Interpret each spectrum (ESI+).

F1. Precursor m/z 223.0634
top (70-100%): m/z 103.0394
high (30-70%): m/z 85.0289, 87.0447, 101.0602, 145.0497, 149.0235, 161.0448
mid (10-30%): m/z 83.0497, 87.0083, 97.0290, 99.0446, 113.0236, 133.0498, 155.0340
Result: Tentative composition C8H15O5S+. Estimated probability 0.56. Retention time: 0.9 min.

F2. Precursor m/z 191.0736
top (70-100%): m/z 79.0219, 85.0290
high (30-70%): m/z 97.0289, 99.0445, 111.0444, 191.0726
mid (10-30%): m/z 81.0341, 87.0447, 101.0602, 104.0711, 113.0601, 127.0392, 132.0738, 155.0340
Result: Fragments with one fitting formula: 113.0601 C6H9O2+, 101.0602 C5H9O2+, 99.0445 C5H7O2+, 87.0447 C4H7O2+, 85.0290 C4H5O2+. Retention time: 0.9 min.

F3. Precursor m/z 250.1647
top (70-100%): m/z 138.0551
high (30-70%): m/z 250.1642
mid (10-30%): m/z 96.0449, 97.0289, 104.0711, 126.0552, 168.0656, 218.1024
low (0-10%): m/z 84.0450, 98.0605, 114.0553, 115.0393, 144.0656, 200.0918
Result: Fragments with one fitting formula: 104.0711 C4H10NO2+. Retention time: 0.9 min.

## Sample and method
Source given for the study: environmental samples
MS platform: Q Exactive
Material: seawater dissolved organic matter
Extract: solid-phase extraction, PPL cartridge
Setting: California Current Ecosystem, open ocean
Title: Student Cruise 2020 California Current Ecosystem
Tags: DOM, Ocean, CCE
MassIVE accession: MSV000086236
